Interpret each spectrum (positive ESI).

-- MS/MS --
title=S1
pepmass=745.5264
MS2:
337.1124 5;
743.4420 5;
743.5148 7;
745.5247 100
Tentative composition C38H79KN2O7P+. This ion alone may not settle the call. Observed at 8.5 min.

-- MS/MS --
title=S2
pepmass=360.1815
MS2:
105.0329 84 C7H5O+;
106.0356 5;
160.9921 2;
163.0753 100 C10H11O2+;
164.0785 8;
179.0021 4;
197.0125 7;
215.0227 10
[M+NH4]+ of C20H22O5; best candidate, uncertain: Di(propylene glycol) dibenzoate, CC(COCC(C)OC(=O)c1ccccc1)OC(=O)c1ccccc1. Class: Benzene and substituted derivatives. Confidence 0.62. Observed at 6.7 min.
Chance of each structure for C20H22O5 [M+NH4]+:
- Di(propylene glycol) dibenzoate, CC(COCC(C)OC(=O)c1ccccc1)OC(=O)c1ccccc1: 0.62
- 2-(2-benzoyloxypropoxy)propyl benzoate, CC(COC(=O)c1ccccc1)OCC(C)OC(=O)c1ccccc1: 0.14
- 2-(1-benzoyloxypropan-2-yloxy)propyl benzoate, CC(COC(=O)c1ccccc1)OC(C)COC(=O)c1ccccc1: 0.06
- 3-(3-benzoyloxypropoxy)propyl benzoate, O=C(OCCCOCCCOC(=O)c1ccccc1)c1ccccc1: 0.04
- something else: 0.14

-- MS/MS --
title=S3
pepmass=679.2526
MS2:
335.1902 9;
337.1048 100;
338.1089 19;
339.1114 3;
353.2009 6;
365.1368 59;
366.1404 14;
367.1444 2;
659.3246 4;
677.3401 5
Tentative composition C38H40NaO10+. This ion alone may not settle the call. Confidence 0.52. Observed at 6.6 min.

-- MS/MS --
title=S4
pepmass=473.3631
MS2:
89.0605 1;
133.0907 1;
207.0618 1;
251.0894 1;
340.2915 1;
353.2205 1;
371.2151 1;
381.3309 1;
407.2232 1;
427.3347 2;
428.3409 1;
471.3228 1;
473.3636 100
Tentative composition C30H49O4+. Observed at 7.1 min.

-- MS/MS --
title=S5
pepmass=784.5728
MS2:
87.0449 33 C4H7O2+;
115.0755 77 C6H11O2+;
117.0928 75;
157.1035 68 C9H17S+;
175.1351 58;
186.1275 37 C13H16N+;
215.1459 31 C12H23OS+;
337.1013 40;
389.2558 65;
445.2903 37;
447.2936 85 C27H43O3S+;
487.3277 32;
505.3375 66;
563.3824 100;
621.4239 67;
679.4645 83;
725.5091 53;
726.1809 83
Tentatively arachidonoyl monothiophosphatidylcholine, CCCCCC=CCC=CCC=CCC=CCCCC(=O)SC(COCCCCCCCCCCCCCCCC)COP(=O)(O)OCC[N+](C)(C)C or a related isomer (C44H83NO6PS, [M]+). A better scan would help confirm this. Confidence 0.60. Observed at 9.6 min.
Chance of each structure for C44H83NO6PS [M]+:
- arachidonoyl monothiophosphatidylcholine, CCCCCC=CCC=CCC=CCC=CCCCC(=O)SC(COCCCCCCCCCCCCCCCC)COP(=O)(O)OCC[N+](C)(C)C: 0.33
- something else: 0.67

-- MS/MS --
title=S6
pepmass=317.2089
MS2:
105.0326 33 C7H5O+;
106.0376 2;
149.0597 100 C9H9O2+;
150.0623 11
Tentative composition C18H30NaO3+. This ion alone may not settle the call. Confidence 0.90. Observed at 6.7 min.

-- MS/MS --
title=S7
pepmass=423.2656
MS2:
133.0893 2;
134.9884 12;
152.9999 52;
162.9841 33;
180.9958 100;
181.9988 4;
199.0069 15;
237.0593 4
Formula candidates: C23H39N2O3S+, score 0.09. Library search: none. Observed at 7.5 min.

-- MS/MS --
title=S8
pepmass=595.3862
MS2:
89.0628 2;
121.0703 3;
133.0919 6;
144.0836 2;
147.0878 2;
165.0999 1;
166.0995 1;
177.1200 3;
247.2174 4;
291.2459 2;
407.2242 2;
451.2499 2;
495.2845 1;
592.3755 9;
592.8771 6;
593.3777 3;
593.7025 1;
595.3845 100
Tentative composition C31H56NaO9+. A better scan would help confirm this. Observed at 7.0 min.

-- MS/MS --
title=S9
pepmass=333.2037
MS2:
95.0493 4;
105.0325 34 C7H5O+;
149.0248 3;
149.0592 100 C9H9O2+;
150.0590 10;
179.0037 3;
215.0205 5;
317.1759 6
C18H30NaO4+; most likely C18H30O4 as [M+Na]+. No structure assigned. This ion alone may not settle the call. Confidence 0.76. Observed at 6.5 min.

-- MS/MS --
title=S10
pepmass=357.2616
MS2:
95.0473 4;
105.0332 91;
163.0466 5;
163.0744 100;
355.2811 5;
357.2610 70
Formula candidates: C20H37O5+, score 0.26. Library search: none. Observed at 6.6 min.

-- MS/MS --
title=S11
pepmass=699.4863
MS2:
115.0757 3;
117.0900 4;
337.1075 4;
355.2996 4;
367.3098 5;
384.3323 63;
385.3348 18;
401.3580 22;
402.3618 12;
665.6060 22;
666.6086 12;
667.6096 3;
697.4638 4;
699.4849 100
Tentatively the lipid PC 30:4 (C38H68NO8P, [M+H]+). The selected precursor is its M+1 isotope peak. Confidence 0.58. Observed at 9.1 min.

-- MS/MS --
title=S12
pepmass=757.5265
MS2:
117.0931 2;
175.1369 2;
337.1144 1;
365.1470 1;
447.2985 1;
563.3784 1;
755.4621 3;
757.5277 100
Tentative composition C42H75N2NaO6P+. This ion alone may not settle the call. Observed at 9.3 min.

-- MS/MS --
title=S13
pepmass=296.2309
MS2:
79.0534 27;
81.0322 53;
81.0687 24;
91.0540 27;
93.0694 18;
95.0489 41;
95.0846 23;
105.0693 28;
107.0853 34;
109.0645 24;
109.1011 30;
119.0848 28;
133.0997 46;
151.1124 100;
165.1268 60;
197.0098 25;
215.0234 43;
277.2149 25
Tentatively the lipid FA 18:3;O (C18H30O3, [M+H]+). The selected precursor is its M+1 isotope peak. Confidence 0.66. Observed at 6.8 min.

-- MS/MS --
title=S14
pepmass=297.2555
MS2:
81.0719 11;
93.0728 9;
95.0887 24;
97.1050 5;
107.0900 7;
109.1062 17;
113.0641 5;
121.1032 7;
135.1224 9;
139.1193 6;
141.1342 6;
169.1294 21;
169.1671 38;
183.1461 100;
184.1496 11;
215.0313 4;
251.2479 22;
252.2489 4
Losses from the precursor: CH2O2 to 251.2479. Formula candidates: C17H33N2O2+, score 0.50. Top candidate: [M+H]+ of C17H32N2O2. Under C17H33N2O2+: assigned ions: 251.2479 C16H31N2+, 183.1461 C10H19N2O+, 169.1671 C10H21N2+. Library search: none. Observed at 7.0 min.

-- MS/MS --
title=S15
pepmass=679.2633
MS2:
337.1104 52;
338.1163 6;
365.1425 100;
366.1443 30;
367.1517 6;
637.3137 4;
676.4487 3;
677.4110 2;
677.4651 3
Formula candidates: C33H43O15+, score 0.16. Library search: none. Observed at 8.8 min.

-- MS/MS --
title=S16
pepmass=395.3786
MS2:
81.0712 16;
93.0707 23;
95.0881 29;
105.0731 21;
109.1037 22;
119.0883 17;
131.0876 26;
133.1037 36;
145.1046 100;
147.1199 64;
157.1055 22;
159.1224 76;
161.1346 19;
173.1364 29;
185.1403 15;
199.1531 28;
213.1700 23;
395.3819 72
By mass alone: 93.0707 C7H9+, 81.0712 C6H9+. No formula scored well. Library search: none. Observed at 7.8 min.

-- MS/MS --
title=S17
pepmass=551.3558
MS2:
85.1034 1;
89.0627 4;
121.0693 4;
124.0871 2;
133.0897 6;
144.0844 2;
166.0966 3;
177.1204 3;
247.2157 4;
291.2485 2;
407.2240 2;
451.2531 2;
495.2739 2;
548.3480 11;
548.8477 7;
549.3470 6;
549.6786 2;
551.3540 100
Tentative composition C29H52NaO8+. This ion alone may not settle the call. Observed at 7.1 min.

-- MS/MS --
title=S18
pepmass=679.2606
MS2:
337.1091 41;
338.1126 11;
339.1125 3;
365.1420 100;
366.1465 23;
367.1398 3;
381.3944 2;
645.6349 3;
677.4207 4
Formula candidates: C33H43O15+, score 0.45. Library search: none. Observed at 9.3 min.

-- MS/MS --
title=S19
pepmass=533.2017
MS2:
105.0327 81;
106.0363 7;
163.0755 100;
164.0788 13;
179.0019 7;
197.0126 9;
215.0233 16;
240.0912 6 C14H11FN3+;
301.1098 33;
362.1282 94;
363.1315 13;
381.1021 16;
399.1127 60;
400.1161 13;
503.1389 90;
504.1418 27;
521.1484 31;
522.1522 11
Tentative composition C26H26FN8O4+. This spectrum alone may not be enough to confirm it. Confidence 0.68. Observed at 6.7 min.
Chance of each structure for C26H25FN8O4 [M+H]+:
- C#CCN(Cc1cc2c(=O)[nH]c(C)nc2cc1C)c1ccc(C(=O)NC(CCc2nn[nH]n2)C(=O)O)c(F)c1: 0.50
- something else: 0.50

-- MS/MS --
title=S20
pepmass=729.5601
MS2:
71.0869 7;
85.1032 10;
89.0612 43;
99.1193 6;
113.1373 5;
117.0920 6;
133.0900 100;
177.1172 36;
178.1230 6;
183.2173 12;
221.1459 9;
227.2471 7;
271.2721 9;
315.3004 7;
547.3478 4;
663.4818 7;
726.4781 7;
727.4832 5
By mass alone: 117.0920 C6H13O2+, 71.0869 C5H11+. No formula scored well. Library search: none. Observed at 7.4 min.

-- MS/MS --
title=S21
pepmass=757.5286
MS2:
175.1347 1;
186.1281 1 C13H16N+;
233.1789 1;
284.8158 1;
389.2571 2;
447.3018 1;
505.3373 2;
563.3867 2;
621.4129 1;
622.4220 1;
679.4715 1 C36H69N2NaO6P+ (C6H6 lost);
737.5062 1;
755.4512 1;
757.5283 100 C42H75N2NaO6P+ precursor
Tentative composition C42H75N2NaO6P+. This ion alone may not settle the call. Confidence 0.87. Observed at 9.4 min.

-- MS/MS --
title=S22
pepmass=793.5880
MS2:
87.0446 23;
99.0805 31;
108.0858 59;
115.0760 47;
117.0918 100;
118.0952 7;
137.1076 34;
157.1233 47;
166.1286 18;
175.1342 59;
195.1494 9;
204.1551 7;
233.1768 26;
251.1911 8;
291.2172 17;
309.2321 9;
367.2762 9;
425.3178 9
By mass alone: 137.1076 C8H13N2+, 117.0918 C6H13O2+, 87.0446 C4H7O2+. No formula scored well. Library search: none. Observed at 9.8 min.

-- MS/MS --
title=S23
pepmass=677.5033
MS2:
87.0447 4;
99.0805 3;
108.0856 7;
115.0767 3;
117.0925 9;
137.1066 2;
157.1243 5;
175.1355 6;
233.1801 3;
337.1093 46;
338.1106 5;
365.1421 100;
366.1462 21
Tentative composition C37H70N2NaO7+. A better scan would help confirm this. Confidence 0.62. Observed at 9.0 min.
Chance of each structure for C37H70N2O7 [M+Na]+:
- CC(C)CCCCCCCCCCCC(=O)OC(CCCCCCCCCCCC(C)C)CC(=O)NCC(=O)NC(CO)C(=O)O: 0.31
- something else: 0.69

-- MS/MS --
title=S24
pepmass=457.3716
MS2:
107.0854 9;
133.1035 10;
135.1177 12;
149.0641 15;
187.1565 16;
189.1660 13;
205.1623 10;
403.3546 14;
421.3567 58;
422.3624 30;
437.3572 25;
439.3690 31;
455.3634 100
By mass alone: 135.1177 C10H15+, 107.0854 C8H11+. No formula scored well. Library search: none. Observed at 8.1 min.

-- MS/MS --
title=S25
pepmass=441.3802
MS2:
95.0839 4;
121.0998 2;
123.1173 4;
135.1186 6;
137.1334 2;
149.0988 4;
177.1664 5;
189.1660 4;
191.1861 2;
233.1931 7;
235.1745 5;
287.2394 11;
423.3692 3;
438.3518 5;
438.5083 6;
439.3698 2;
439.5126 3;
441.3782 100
Losses from the precursor: H2O to 423.3692. By mass alone: 137.1334 C10H17+, 123.1173 C9H15+. No formula scored well. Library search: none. Observed at 8.9 min.

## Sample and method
Species: Homo sapiens
Acquired on: maXis
Preparation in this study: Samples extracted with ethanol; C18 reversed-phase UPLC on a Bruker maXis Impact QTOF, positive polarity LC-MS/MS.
Material: skin swab
Clinical group: healthy late preterm infant
Method: C18 RP-UPLC maXis Impact positive mode
